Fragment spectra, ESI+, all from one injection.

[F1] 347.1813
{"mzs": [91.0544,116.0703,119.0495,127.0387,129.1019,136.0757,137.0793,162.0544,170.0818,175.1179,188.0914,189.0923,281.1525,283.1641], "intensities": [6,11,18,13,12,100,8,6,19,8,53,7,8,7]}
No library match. No confident formula. Small ions: 170.0818 C8H12NO3+, 116.0703 C5H10NO2+, 91.0544 C7H7+. Retention time: 191 s.

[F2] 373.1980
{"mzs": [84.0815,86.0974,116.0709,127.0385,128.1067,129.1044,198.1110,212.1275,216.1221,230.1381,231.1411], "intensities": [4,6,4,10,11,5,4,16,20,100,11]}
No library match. No confident formula. Small ions: 86.0974 C5H12N+. Retention time: 207 s.

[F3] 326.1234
{"mzs": [116.0685,119.0491,123.0441,127.0393,135.0680,136.0745,147.0430,148.0760,165.0530,178.0843,224.0905,262.1068,280.1184,326.1211], "intensities": [12,27,69,13,20,25,20,35,19,25,15,19,100,12], "assignment": ["","C8H7O+","C7H7O2+","C6H7O3+ (C9H13NO4 lost)","C8H9NO+•","","","C9H10NO+ (C6H10O6 lost)","","","","C14H16NO4+ (CH2O2 + H2O lost)","C14H18NO5+ (CH2O2 lost)","precursor"]}
[M+H-H2O]+ of C15H21NO8; a weak lead is N-Fructosyl tyrosine, O=C(O)C(Cc1ccc(O)cc1)NCC1(O)OC(CO)C(O)C1O or something close to it. Class: Carboxylic acids and derivatives. Retention time: 67 s.
Candidates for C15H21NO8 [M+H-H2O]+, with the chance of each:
N-Fructosyl tyrosine, O=C(O)C(Cc1ccc(O)cc1)NCC1(O)OC(CO)C(O)C1O (0.24)
N-(1-deoxy-fructopyranos-1-yl)-tyrosine betaine, O=C(O)C(Cc1ccc(O)cc1)NCC1(O)OCC(O)C(O)C1O (0.12)
O=C(O)C(Cc1ccc(O)cc1)NCC(=O)C(O)C(O)C(O)CO (0.08)
O=C(O)C(Cc1ccc(O)cc1)NC1(CO)OC(CO)C(O)C1O (0.07)
none of these (0.49)

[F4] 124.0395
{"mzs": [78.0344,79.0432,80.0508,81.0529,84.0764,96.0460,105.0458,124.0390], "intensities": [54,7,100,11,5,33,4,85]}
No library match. No confident formula. Mass differences fit CO to 96.0460, CO2 to 80.0508, CH2O2 to 78.0344. Small ions: 78.0344 C5H4N+. Retention time: 50 s.

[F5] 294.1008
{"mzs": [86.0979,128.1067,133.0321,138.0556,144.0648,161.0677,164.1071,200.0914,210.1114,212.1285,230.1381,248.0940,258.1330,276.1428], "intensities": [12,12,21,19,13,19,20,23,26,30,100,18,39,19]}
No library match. No confident formula. Small ions: 138.0556 C7H8NO2+. Retention time: 59 s.

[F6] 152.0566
{"mzs": [86.9948,100.0260,102.9545,105.0043,107.0363,110.0351,110.0711,128.0186,128.0438,134.0452,135.0305,136.0353,146.0275,152.0556], "intensities": [13,7,6,7,10,36,7,7,6,7,100,8,8,25], "assignment": ["","","","","C4H3N4+ (CH3NO lost)","C4H4N3O+ (CH2N2 lost)","","","","","C5H3N4O+ (NH3 lost)","","","precursor"]}
The ion is C5H6N5O+. This scan alone may not settle the call. Retention time: 62 s.

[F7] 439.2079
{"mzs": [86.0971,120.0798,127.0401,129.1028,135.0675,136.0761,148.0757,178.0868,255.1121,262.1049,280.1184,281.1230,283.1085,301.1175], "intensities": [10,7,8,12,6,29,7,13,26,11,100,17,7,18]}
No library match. No confident formula. Small ions: 136.0761 C8H10NO+, 129.1028 C6H13N2O+, 86.0971 C5H12N+. Retention time: 220 s.

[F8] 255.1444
{"mzs": [83.0609,84.0822,93.0445,95.0614,110.0714,111.0754,116.0726,130.0873,136.0568,164.1191,175.9836,184.9633], "intensities": [13,4,12,4,100,6,6,4,5,10,4,3], "assignment": ["C4H7N2+ (C7H12N2O3 lost)","","C5H5N2+ (C6H14N2O3 lost)","C5H7N2+ (C6H12N2O3 lost)","C5H8N3+ (C6H11NO3 lost)","","","C6H12NO2+ (C5H7N3O lost)","","C9H14N3+ (C2H5NO3 lost)","",""]}
[M+H]+ of C11H18N4O3; probably histidyl-dl-valine, CC(C)C(NC(=O)C(N)Cc1cnc[nH]1)C(=O)O or a near isomer. Retention time: 48 s.
Candidates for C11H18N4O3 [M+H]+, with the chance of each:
histidyl-dl-valine, CC(C)C(NC(=O)C(N)Cc1cnc[nH]1)C(=O)O (0.27)
valylhistidine, CC(C)C(N)C(=O)NC(Cc1cnc[nH]1)C(=O)O (0.04)
none of these (0.69)

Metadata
Organism: Kyphosus vaigiensis
Acquired on: maXis
Study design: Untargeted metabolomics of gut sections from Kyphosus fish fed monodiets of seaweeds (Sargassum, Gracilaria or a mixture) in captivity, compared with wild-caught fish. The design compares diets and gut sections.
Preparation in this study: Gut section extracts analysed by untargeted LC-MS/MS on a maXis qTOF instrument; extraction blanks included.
Run details: material: hindgut; setting: farmed; treatment: Gracilaria diet
Dataset: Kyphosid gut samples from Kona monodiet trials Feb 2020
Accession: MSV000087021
